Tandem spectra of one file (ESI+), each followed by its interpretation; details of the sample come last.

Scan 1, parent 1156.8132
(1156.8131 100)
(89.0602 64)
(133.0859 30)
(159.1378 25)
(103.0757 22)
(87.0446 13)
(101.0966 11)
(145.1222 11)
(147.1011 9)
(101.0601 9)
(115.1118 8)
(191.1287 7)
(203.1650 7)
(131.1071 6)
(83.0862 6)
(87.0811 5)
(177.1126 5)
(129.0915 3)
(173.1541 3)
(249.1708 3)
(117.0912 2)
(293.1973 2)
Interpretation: By mass alone: 133.0859 C6H13O3+, 131.1071 C7H15O2+, 115.1118 C7H15O+, 103.0757 C5H11O2+, 101.0966 C6H13O+, 101.0601 C5H9O2+, 89.0602 C4H9O2+, 87.0811 C5H11O+, 87.0446 C4H7O2+, 83.0862 C6H11+. It comes off at 2.4 min.

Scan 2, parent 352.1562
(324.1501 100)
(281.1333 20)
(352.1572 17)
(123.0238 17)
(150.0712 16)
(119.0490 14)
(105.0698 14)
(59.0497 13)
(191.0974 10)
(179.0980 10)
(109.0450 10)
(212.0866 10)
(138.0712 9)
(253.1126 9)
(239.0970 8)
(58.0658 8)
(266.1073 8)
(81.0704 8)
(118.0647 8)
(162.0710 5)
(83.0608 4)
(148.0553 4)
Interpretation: By mass alone: 119.0490 C8H7O+, 105.0698 C8H9+, 81.0704 C6H9+, 59.0497 C3H7O+, 58.0658 C3H8N+. It comes off at 2.4 min.

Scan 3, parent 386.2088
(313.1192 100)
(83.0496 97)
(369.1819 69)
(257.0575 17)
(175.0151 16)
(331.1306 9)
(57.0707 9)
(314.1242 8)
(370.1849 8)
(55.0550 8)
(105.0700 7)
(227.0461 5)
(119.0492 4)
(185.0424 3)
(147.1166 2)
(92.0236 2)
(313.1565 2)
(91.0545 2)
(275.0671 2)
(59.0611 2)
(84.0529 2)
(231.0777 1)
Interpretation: Best ion formula, uncertain: C19H33NO5P+. It comes off at 2.4 min.

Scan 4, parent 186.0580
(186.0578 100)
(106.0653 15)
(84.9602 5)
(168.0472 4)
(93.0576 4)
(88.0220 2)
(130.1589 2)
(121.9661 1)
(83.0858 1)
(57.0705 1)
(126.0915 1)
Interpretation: Best ion formula, uncertain: C8H12NO2S+. Confidence 0.62. It comes off at 2.3 min.
Assigned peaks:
- 57.0705 C4H9+
- 83.0858 C6H11+
- 88.0220 C3H6NS+ (loss of C5H6O2)
- 93.0576 C6H7N+•
- 106.0653 C7H8N+ (loss of CH4O2S)
- 126.0915 C7H12NO+ (loss of COS)
- 186.0578 C8H12NO2S+ (precursor)

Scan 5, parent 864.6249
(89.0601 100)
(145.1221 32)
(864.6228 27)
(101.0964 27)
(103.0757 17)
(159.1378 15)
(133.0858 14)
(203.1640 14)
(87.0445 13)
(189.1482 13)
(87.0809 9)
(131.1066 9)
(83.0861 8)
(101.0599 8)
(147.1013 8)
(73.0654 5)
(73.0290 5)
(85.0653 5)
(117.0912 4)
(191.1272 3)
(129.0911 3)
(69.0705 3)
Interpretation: By mass alone: 133.0858 C6H13O3+, 131.1066 C7H15O2+, 103.0757 C5H11O2+, 101.0964 C6H13O+, 101.0599 C5H9O2+, 89.0601 C4H9O2+, 87.0809 C5H11O+, 87.0445 C4H7O2+, 83.0861 C6H11+, 73.0654 C4H9O+, 73.0290 C3H5O2+. It comes off at 2.3 min.

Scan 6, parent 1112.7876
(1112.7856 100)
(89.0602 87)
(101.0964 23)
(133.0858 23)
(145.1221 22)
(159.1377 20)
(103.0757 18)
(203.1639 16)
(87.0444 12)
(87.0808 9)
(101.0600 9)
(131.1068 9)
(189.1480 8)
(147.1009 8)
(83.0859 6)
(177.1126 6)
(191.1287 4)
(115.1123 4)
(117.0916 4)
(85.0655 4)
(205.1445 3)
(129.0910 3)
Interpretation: By mass alone: 133.0858 C6H13O3+, 131.1068 C7H15O2+, 103.0757 C5H11O2+, 101.0964 C6H13O+, 101.0600 C5H9O2+, 89.0602 C4H9O2+, 87.0808 C5H11O+, 87.0444 C4H7O2+, 83.0859 C6H11+. It comes off at 2.3 min.

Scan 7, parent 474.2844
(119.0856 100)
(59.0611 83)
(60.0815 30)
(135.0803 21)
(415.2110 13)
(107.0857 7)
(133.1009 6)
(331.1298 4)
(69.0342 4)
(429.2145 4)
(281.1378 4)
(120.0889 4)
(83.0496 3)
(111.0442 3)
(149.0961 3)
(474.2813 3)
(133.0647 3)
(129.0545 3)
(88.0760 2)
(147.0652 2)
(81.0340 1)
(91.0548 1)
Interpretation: By mass alone: 119.0856 C9H11+, 107.0857 C8H11+, 60.0815 C3H10N+. It comes off at 2.3 min.

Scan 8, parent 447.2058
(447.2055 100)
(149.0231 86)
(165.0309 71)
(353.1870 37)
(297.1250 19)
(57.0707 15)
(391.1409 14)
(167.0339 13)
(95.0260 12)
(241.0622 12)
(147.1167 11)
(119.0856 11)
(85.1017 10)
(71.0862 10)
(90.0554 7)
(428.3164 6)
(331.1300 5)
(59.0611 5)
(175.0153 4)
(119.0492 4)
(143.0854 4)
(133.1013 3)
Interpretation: By mass alone: 147.1167 C11H15+, 119.0856 C9H11+, 90.0554 C3H8NO2+, 85.1017 C6H13+, 71.0862 C5H11+, 59.0611 C2H7N2+. It comes off at 2.4 min.

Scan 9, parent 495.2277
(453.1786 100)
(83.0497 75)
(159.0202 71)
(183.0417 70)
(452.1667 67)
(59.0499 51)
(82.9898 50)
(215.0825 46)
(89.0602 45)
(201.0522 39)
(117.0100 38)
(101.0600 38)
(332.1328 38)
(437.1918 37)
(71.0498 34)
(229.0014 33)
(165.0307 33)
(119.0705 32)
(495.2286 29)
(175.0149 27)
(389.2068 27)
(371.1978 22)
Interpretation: By mass alone: 119.0705 C5H11O3+, 101.0600 C5H9O2+, 89.0602 C4H9O2+, 83.0497 C5H7O+, 71.0498 C4H7O+. It comes off at 2.4 min.

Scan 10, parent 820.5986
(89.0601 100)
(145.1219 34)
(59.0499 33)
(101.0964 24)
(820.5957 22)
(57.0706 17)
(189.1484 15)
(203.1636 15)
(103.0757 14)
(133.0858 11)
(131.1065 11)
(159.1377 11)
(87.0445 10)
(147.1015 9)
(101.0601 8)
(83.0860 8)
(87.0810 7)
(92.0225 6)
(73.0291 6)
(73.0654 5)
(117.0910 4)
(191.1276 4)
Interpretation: Best ion formula, uncertain: C40H86NO15+. Confidence 0.58. It comes off at 2.3 min.
Assigned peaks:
- 57.0706 C4H9+
- 59.0499 C3H7O+
- 73.0291 C3H5O2+
- 73.0654 C4H9O+
- 83.0860 C6H11+
- 87.0445 C4H7O2+
- 87.0810 C5H11O+
- 89.0601 C4H9O2+
- 101.0601 C5H9O2+
- 101.0964 C6H13O+
- 103.0757 C5H11O2+
- 117.0910 C6H13O2+
- 131.1065 C7H15O2+
- 133.0858 C6H13O3+
- 145.1219 C8H17O2+
- 147.1015 C7H15O3+
- 159.1377 C9H19O2+
- 189.1484 C10H21O3+
- 820.5957 C40H86NO15+ (precursor)

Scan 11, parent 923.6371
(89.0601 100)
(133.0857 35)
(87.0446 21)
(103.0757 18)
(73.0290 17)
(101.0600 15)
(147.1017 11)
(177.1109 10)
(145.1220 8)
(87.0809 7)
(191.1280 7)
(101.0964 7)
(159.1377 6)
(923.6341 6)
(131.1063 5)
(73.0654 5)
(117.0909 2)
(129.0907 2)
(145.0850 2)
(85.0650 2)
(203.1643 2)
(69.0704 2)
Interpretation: By mass alone: 147.1017 C7H15O3+, 103.0757 C5H11O2+, 101.0964 C6H13O+, 101.0600 C5H9O2+, 89.0601 C4H9O2+, 87.0809 C5H11O+, 87.0446 C4H7O2+, 73.0290 C3H5O2+. It comes off at 2.3 min.

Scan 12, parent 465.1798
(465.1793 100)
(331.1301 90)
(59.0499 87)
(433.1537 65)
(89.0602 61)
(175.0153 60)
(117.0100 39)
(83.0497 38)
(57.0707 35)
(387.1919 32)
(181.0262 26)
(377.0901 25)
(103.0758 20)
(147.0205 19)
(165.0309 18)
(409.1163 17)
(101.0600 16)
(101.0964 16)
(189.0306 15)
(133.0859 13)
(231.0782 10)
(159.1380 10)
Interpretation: Best ion formula, uncertain: C20H35O8P2+. This ion alone may not settle the call. Confidence 0.70. It comes off at 2.3 min.
Assigned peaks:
- 57.0707 C4H9+
- 59.0499 C3H7O+
- 83.0497 C5H7O+
- 89.0602 C4H9O2+
- 101.0600 C5H9O2+
- 101.0964 C6H13O+
- 103.0758 C5H11O2+
- 133.0859 C6H13O3+
- 147.0205 C5H8O3P+
- 159.1380 C9H19O2+
- 165.0309 C5H10O4P+
- 175.0153 C6H8O4P+
- 181.0262 C5H10O5P+
- 231.0782 C10H16O4P+
- 433.1537 C19H31O7P2+ (loss of CH4O)
- 465.1793 C20H35O8P2+ (precursor)

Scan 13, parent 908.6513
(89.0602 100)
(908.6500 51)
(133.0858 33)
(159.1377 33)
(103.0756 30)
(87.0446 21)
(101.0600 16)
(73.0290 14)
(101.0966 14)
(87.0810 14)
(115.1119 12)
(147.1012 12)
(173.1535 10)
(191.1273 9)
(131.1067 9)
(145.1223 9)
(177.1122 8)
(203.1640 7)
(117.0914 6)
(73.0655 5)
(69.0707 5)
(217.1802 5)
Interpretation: By mass alone: 145.1223 C8H17O2+, 133.0858 C6H13O3+, 131.1067 C7H15O2+, 117.0914 C6H13O2+, 115.1119 C7H15O+, 103.0756 C5H11O2+, 101.0966 C6H13O+, 101.0600 C5H9O2+, 89.0602 C4H9O2+, 87.0810 C5H11O+, 87.0446 C4H7O2+, 73.0655 C4H9O+, 73.0290 C3H5O2+. It comes off at 2.4 min.

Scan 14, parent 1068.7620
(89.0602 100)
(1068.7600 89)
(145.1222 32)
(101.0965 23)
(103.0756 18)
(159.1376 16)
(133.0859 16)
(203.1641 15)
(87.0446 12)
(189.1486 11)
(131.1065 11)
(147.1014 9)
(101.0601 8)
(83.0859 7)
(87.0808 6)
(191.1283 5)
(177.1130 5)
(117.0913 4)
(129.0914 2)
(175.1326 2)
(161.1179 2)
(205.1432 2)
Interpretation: By mass alone: 133.0859 C6H13O3+, 103.0756 C5H11O2+, 101.0965 C6H13O+, 101.0601 C5H9O2+, 89.0602 C4H9O2+, 87.0808 C5H11O+, 87.0446 C4H7O2+, 83.0859 C6H11+. It comes off at 2.3 min.

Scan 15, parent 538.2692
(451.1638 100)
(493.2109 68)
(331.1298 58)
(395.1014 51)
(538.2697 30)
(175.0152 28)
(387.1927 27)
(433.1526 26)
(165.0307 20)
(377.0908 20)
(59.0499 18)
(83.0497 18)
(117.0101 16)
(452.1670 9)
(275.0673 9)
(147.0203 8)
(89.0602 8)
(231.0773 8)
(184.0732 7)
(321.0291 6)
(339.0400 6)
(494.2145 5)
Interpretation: By mass alone: 89.0602 C4H9O2+, 83.0497 C5H7O+. It comes off at 2.4 min.

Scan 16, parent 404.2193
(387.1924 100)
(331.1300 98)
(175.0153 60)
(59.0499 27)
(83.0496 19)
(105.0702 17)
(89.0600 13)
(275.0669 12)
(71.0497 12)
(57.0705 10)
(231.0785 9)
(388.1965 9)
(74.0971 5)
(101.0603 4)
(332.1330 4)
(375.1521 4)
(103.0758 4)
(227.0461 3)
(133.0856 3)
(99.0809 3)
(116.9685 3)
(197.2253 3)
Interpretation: By mass alone: 105.0702 C8H9+, 89.0600 C4H9O2+, 83.0496 C5H7O+, 71.0497 C4H7O+, 59.0499 C3H7O+, 57.0705 C4H9+. It comes off at 2.3 min.

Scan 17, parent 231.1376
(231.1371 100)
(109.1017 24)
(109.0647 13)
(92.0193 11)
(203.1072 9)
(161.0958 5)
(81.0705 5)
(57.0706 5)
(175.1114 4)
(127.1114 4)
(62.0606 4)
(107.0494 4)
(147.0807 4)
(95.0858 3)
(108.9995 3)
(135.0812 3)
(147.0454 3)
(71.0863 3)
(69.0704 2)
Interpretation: Precursor loses C2H4 to 203.1072. By mass alone: 135.0812 C9H11O+, 109.1017 C8H13+, 109.0647 C7H9O+, 107.0494 C7H7O+, 95.0858 C7H11+, 81.0705 C6H9+, 69.0704 C5H9+, 57.0706 C4H9+. It comes off at 2.3 min.

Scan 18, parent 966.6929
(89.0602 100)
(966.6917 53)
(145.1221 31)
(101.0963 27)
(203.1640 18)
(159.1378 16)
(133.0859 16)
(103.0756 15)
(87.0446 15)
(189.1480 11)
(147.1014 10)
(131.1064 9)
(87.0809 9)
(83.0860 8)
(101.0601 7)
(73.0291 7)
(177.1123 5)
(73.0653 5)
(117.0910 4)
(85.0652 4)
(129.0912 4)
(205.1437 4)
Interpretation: Best ion formula, uncertain: C47H100NO18+. The call may need more than this one scan. Confidence 0.51. It comes off at 2.3 min.
Assigned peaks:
- 73.0291 C3H5O2+
- 73.0653 C4H9O+
- 83.0860 C6H11+
- 85.0652 C5H9O+
- 87.0446 C4H7O2+
- 87.0809 C5H11O+
- 89.0602 C4H9O2+
- 101.0601 C5H9O2+
- 101.0963 C6H13O+
- 103.0756 C5H11O2+
- 117.0910 C6H13O2+
- 131.1064 C7H15O2+
- 133.0859 C6H13O3+
- 145.1221 C8H17O2+
- 147.1014 C7H15O3+
- 159.1378 C9H19O2+
- 177.1123 C8H17O4+
- 203.1640 C11H23O3+
- 966.6917 C47H100NO18+ (precursor)
Ranked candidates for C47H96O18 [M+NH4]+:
- CCCCCCCCCCCCCOCCOCCOCCOCCOCCOCCOCCOCCOCCOCCOCCOCCOCCOCCOCCOCCOCCO: 13%
- CC(C)CCCCCCCCCCOCCOCCOCCOCCOCCOCCOCCOCCOCCOCCOCCOCCOCCOCCOCCOCCOCCO: 5%
- other: 82%

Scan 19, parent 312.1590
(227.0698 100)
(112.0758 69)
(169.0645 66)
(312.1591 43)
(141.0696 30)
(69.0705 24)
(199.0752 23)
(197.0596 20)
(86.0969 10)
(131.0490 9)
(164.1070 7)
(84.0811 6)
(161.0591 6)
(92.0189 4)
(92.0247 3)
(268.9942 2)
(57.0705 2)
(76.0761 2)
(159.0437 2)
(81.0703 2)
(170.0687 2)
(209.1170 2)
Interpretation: The ion is C19H22NO3+. Class: Benzodioxoles. Confidence 1.00. It comes off at 2.3 min.
Assigned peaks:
- 69.0705 C5H9+
- 84.0811 C5H10N+
- 86.0969 C5H12N+
- 112.0758 C6H10NO+
- 131.0490 C9H7O+
- 141.0696 C11H9+
- 164.1070 C10H14NO+
- 169.0645 C12H9O+
- 197.0596 C13H9O2+
- 199.0752 C13H11O2+
- 312.1591 C19H22NO3+ (precursor)

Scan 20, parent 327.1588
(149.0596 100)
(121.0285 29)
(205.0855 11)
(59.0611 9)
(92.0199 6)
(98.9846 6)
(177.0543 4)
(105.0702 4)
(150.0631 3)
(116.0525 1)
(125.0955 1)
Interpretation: C20H23O4+; most likely C20H22O4 as [M+H]+. No structure assigned. Confidence 0.90. It comes off at 2.3 min.
Assigned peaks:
- 121.0285 C7H5O2+
- 149.0596 C9H9O2+
- 177.0543 C10H9O3+
- 205.0855 C12H13O3+
Ranked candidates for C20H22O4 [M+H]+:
- CCOc1ccc(C(=O)CCC(=O)c2ccc(OCC)cc2)cc1 (in silico): 21%
- other: 79%

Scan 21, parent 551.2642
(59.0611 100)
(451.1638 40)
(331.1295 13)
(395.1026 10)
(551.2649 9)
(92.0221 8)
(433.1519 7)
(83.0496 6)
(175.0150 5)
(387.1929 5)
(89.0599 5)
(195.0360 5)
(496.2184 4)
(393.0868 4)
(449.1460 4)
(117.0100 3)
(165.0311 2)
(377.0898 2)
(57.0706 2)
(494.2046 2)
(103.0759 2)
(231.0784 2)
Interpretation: Best ion formula, uncertain: C24H45N2O8P2+. This ion alone may not settle the call. Confidence 0.85. It comes off at 2.4 min.
Assigned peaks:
- 59.0611 C2H7N2+
- 83.0496 C5H7O+
- 89.0599 C4H9O2+
- 393.0868 C15H23O8P2+
- 395.1026 C15H25O8P2+
- 551.2649 C24H45N2O8P2+ (precursor)

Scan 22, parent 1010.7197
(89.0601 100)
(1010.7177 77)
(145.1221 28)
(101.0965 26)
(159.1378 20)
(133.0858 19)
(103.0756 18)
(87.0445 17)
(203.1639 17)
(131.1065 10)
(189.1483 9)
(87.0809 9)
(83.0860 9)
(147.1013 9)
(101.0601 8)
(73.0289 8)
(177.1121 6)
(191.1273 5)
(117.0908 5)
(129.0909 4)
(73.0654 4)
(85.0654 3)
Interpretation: By mass alone: 133.0858 C6H13O3+, 103.0756 C5H11O2+, 101.0965 C6H13O+, 101.0601 C5H9O2+, 89.0601 C4H9O2+, 87.0809 C5H11O+, 87.0445 C4H7O2+, 83.0860 C6H11+, 73.0289 C3H5O2+. It comes off at 2.3 min.

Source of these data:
Organism: Homo sapiens
MS platform: Q-Exactive MS
Study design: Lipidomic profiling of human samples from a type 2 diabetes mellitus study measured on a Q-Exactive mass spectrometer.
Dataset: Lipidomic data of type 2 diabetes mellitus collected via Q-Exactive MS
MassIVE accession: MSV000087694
